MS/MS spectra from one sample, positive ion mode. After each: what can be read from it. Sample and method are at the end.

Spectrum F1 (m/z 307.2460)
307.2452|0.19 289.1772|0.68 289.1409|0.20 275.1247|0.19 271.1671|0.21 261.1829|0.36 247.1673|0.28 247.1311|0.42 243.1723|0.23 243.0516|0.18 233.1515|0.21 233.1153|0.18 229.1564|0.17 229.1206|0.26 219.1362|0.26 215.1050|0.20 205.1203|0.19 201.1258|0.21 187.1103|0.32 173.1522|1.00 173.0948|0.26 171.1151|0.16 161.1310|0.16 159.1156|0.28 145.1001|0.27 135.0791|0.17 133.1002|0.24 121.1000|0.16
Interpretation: Ion formula probably C16H35O5+. The call may need more than this one scan. Some main peaks are unassigned, so the spectrum may be mixed. RT 484 s.

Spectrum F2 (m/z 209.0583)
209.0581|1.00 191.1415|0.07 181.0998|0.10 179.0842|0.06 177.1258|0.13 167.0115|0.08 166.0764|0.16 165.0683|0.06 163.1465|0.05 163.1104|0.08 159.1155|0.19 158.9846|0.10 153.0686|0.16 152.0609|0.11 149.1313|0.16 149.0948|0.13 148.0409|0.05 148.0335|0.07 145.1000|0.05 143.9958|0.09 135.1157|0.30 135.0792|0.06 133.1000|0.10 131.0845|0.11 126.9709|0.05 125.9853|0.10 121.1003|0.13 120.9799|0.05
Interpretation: Ion formula probably C14H9O2+. RT 488 s.

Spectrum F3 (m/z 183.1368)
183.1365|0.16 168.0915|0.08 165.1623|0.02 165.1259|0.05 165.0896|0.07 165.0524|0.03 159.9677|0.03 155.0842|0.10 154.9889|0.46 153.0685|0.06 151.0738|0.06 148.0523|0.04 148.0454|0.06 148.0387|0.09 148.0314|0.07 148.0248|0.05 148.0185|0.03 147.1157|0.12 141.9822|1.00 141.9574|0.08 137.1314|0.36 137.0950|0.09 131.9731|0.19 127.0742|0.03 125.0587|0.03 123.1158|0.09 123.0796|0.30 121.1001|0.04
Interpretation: Composition C11H19O2+; not identified further. Some main peaks are unassigned, so the spectrum may be mixed. RT 499 s.

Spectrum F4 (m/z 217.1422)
203.1261|0.62(C10H19O4+ loss of CH2) 199.1101|0.02 199.0734|0.02 189.1259|0.02 185.1156|0.05(C10H17O3+ loss of CH4O) 175.1101|0.02 171.1151|0.03 171.1001|0.06(C9H15O3+ loss of C2H6O) 167.1053|0.01 157.1210|0.10(C9H17O2+ loss of C2H4O2) 157.0998|0.03 156.0920|0.01 153.0897|0.19(C9H13O2+ loss of C2H8O2) 143.1055|0.02 143.0844|0.02 142.0766|0.01 135.0794|0.21(C9H11O+ loss of C2H10O3) 133.0999|0.01 131.0843|0.01 129.0687|0.01 125.0951|1.00(C8H13O+ loss of C3H8O3)
Interpretation: [M+H]+ of C11H20O4; best candidate, uncertain: Dimethyl azelate, COC(=O)CCCCCCCC(=O)OC. Class: Fatty Acyls. (p = 0.66). RT 489 s.
Chance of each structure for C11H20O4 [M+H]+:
- Dimethyl azelate, COC(=O)CCCCCCCC(=O)OC 0.66
- 10-Methoxy-10-oxodecanoic acid, COC(=O)CCCCCCCCC(=O)O 0.04
- not listed 0.30

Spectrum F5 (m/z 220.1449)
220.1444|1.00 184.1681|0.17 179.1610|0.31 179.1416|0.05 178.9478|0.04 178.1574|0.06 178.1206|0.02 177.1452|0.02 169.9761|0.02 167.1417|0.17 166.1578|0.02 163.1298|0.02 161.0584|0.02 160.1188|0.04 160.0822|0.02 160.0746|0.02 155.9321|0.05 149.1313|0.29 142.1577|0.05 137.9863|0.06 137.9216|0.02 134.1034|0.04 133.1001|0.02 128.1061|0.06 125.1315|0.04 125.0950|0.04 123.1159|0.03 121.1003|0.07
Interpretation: Losses from the precursor: HCl to 184.1681. By mass alone: 167.1417 C11H19O+, 149.1313 C11H17+, 142.1577 C9H20N+, 133.1001 C10H13+, 128.1061 C7H14NO+, 125.1315 C9H17+, 125.0950 C8H13O+, 123.1159 C9H15+, 121.1003 C9H13+. RT 497 s.

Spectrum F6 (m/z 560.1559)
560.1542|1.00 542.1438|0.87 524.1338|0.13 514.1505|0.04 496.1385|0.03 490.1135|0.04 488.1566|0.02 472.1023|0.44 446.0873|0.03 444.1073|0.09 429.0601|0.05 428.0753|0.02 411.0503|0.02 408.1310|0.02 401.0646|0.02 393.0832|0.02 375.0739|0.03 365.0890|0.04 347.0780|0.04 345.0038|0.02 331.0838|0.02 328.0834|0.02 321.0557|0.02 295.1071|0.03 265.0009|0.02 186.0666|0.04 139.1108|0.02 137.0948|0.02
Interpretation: Losses from the precursor: H2O to 542.1438, 2 H2O to 524.1338. RT 495 s.

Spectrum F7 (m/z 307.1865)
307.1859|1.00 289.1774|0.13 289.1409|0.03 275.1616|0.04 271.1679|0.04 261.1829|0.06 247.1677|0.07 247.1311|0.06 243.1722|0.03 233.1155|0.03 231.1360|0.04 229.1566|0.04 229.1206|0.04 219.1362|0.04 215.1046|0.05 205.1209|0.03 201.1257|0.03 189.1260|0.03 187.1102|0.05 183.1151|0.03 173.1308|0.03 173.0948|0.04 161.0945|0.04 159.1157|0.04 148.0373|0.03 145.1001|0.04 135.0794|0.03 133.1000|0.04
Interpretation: Unknown. RT 497 s.

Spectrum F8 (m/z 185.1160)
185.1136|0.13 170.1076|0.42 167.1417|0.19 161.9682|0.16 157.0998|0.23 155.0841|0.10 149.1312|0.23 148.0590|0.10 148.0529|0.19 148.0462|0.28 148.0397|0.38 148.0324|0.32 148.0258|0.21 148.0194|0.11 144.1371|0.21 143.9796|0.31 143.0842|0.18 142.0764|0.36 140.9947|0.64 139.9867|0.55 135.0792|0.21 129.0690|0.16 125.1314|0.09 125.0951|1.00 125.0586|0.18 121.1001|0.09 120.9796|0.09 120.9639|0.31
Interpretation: C10H17O3+; most likely C10H16O3 as [M+H]+. No structure assigned. Some main peaks are unassigned, so the spectrum may be mixed. RT 490 s.

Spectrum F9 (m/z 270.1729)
270.1725|1.00(C12H24N5S+ precursor) 238.0845|0.01 214.1104|0.59(C8H16N5S+ loss of C4H8) 158.0482|1.00 148.0457|0.01 148.0392|0.02 148.0320|0.02 148.0256|0.01
Interpretation: [M+H]+ of C12H23N5S; best candidate, uncertain: CSc1nc(NC(C)(C)C)nc(NC(C)(C)C)n1. Class: Triazines. (p = 0.51). RT 492 s.
Chance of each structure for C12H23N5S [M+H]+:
- CSc1nc(NC(C)(C)C)nc(NC(C)(C)C)n1 0.51
- not listed 0.49

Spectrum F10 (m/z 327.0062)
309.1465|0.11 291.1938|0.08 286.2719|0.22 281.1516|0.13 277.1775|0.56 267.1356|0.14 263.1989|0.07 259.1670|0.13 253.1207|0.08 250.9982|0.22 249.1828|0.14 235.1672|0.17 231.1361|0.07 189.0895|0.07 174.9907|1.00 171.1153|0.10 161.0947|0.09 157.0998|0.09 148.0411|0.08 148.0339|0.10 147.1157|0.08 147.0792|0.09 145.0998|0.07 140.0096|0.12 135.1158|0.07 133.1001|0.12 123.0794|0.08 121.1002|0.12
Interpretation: C9H19Cl3O4P+; most likely C9H18Cl3O4P as [M+H]+. No structure assigned. RT 499 s.

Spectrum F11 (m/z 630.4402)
630.4415|0.11(C30H64NO12+ precursor) 613.4109|0.10(C30H61O12+ loss of NH3) 425.3094|0.01 367.2655|0.01 363.2345|0.01 323.2036|0.01 309.2254|0.02 305.1932|0.05(C15H29O6+) 288.2874|0.12(C17H38NO2+) 270.2773|0.01 265.1612|0.01 251.1827|0.01 247.1521|0.09(C12H23O5+) 233.1728|0.04 219.1575|0.01 207.1211|0.02 199.1312|0.01 189.1107|0.13(C9H17O4+) 175.1312|0.08(C9H19O3+) 172.0954|0.02 131.0692|1.00(C6H11O3+)
Interpretation: Ion formula probably C30H64NO12+. (p = 0.54). RT 486 s.
Chance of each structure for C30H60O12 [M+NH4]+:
- CC(O)COC(C)COC(C)COC(C)COC(C)COC(C)COC(C)COC(C)COC(C)COCCC(=O)O 0.06
- CC(O)COC(C)COC(C)COC(C)COC(C)COC(C)COC(C)COC(C)COC(C)COC(C)C(=O)O (in silico) 0.05
- not listed 0.89

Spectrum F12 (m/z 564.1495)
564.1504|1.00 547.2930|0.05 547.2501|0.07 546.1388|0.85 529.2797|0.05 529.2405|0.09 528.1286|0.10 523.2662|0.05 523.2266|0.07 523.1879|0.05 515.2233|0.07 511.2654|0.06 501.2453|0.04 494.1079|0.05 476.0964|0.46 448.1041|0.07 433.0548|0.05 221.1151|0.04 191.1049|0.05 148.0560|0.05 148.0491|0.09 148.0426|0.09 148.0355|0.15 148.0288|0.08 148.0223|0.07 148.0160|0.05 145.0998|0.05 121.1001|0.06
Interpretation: Losses from the precursor: H2O to 546.1388, 2 H2O to 528.1286. By mass alone: 148.0491 C7H6N3O+, 145.0998 C11H13+, 121.1001 C9H13+. RT 496 s.

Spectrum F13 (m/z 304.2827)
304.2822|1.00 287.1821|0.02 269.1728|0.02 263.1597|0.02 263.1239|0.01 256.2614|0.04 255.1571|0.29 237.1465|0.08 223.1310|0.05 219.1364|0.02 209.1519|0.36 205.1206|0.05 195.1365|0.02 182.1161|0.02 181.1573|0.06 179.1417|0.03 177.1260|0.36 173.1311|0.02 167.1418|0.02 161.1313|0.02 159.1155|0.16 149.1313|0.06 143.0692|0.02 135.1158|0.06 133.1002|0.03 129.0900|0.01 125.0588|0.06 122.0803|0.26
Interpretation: Ion formula probably C17H38NO3+. The call may need more than this one scan. RT 484 s.

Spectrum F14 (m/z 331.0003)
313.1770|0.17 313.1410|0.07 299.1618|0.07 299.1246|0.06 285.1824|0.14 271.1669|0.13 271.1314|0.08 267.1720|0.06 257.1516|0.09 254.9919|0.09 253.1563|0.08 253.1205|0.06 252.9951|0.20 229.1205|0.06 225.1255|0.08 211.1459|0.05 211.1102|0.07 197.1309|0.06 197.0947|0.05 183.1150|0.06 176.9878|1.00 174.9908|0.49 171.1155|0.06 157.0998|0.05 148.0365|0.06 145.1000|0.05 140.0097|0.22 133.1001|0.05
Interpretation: No annotation. RT 494 s.

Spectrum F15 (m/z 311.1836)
311.1828|0.08(C17H27O5+ precursor) 293.1725|0.08(C17H25O4+ loss of H2O) 279.1569|0.02 270.2769|0.03 265.1779|0.01 255.1207|0.17(C13H19O5+ loss of C4H8) 251.1621|0.04 237.1102|0.80(C13H17O4+ loss of C4H10O) 233.1521|0.02 219.1362|0.01 219.0999|0.02 209.1155|1.00(C12H17O3+ loss of C5H10O2) 191.1051|0.06(C12H15O2+ loss of C5H12O3) 181.1209|0.03 181.0481|0.04 163.1105|0.02 153.0534|0.09(C8H9O3+ loss of C9H18O2) 149.0949|0.02 145.1002|0.01 125.0587|0.01 123.0795|0.01
Interpretation: C17H27O5+; most likely C17H26O5 as [M+H]+. No structure assigned. (p = 0.83). RT 495 s.

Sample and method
Listed for the study as a whole: Synechococcus, environmental samples
MS platform: Orbitrap Fusion
Preparation in this study: Solid-phase extraction (PPL) of marine DOM; LC-MS/MS in positive mode on an Orbitrap Fusion.
Sample: method: positive mode MS2, Orbitrap Fusion; material: marine DOM (PPL extract)
Project: DOM Interlab-LCMS 2021 - lab20
Accession: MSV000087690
